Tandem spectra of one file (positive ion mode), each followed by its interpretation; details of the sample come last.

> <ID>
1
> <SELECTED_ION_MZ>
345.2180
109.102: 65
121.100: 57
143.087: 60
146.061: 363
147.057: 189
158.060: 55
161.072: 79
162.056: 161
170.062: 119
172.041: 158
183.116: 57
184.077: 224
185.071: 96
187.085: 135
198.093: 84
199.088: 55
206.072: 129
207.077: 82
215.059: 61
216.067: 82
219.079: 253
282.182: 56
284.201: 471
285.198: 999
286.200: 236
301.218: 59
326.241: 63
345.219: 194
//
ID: C20H29N2O3+; most likely C20H28N2O3 as [M+H]+. No structure assigned. Observed at 5.3 min.
Peak formulas, by exact mass: 109.102 C8H13+; 121.100 C9H13+; 143.087 C11H11+; 146.061 C9H8NO+; 147.057 C8H7N2O+; 158.060 C10H8NO+; 161.072 C9H9N2O+; 162.056 C9H8NO2+; 170.062 C11H8NO+; 172.041 C10H6NO2+; 183.116 C9H15N2O2+; 184.077 C12H10NO+; 185.071 C11H9N2O+; 198.093 C13H12NO+; 199.088 C12H11N2O+; 207.077 C10H11N2O3+; 216.067 C12H10NO3+; 219.079 C11H11N2O3+; 284.201 C19H26NO+; 285.198 C18H25N2O+; 345.219 precursor

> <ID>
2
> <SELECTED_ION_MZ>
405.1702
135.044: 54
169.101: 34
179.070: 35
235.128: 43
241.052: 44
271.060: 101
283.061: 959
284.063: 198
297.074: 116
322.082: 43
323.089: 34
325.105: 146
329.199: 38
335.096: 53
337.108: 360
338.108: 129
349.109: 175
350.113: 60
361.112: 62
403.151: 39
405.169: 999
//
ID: C25H25O5+; most likely C25H24O5 as [M+H]+. No structure assigned. Class: Isoflavonoids. Observed at 6.5 min.
Peak formulas, by exact mass: 135.044 C8H7O2+; 241.052 C14H9O4+; 271.060 C15H11O5+; 283.061 C16H11O5+; 325.105 C19H17O5+; 335.096 C20H15O5+; 337.108 C20H17O5+; 349.109 C21H17O5+; 361.112 C22H17O5+; 405.169 precursor

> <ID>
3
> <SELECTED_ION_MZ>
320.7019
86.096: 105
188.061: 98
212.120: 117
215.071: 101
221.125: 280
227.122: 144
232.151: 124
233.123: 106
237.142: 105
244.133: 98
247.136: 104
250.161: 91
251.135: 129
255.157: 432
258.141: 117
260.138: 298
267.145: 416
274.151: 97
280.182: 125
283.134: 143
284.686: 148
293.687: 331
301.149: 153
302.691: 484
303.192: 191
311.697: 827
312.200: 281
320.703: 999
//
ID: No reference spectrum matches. No confident formula. Precursor loses H2O to 302.691. Small ions: 86.096 C5H12N+. Observed at 6.6 min.

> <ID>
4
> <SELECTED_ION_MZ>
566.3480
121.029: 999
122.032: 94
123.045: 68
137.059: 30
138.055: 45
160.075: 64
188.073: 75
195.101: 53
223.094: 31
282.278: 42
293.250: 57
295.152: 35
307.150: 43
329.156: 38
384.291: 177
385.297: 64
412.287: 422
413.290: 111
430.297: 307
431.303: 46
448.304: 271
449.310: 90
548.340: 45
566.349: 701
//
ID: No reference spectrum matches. Ranked ion formulas (unconfirmed): C34H48NO6+ 0.73; C29H48N3O8+ 0.14. Under C34H48NO6+: main product ions: 548.340 C34H46NO5+, 430.297 C26H40NO4+, 412.287 C26H38NO3+, 384.291 C25H38NO2+, 307.150 C24H19+, 293.250 C19H33O2+, 282.278 C18H36NO+, 195.101 C11H15O3+, 188.073 C11H10NO2+, 160.075 C10H10NO+, 138.055 C7H8NO2+, 121.029 C7H5O2+. Observed at 8.4 min.

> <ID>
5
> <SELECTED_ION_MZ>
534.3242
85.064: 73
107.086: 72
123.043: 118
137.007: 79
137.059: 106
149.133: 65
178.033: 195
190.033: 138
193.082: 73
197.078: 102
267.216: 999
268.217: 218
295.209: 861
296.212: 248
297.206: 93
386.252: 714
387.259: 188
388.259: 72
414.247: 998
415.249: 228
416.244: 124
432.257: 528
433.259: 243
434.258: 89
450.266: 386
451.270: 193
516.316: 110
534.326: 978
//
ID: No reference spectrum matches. Ranked ion formulas (unconfirmed): C28H49NNaO5S+ 0.20. Precursor loses H2O to 516.316. Observed at 8.8 min.

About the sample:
Source: Rhinoceros unicornis
Mass spectrometer: maXis
Study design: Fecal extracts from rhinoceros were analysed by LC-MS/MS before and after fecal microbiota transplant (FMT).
Sample metadata: extract: methanol; material: feces; method: maXis C18 UHPLC positive
Title: SD Zoo - Rhino FMT - Maxis
MassIVE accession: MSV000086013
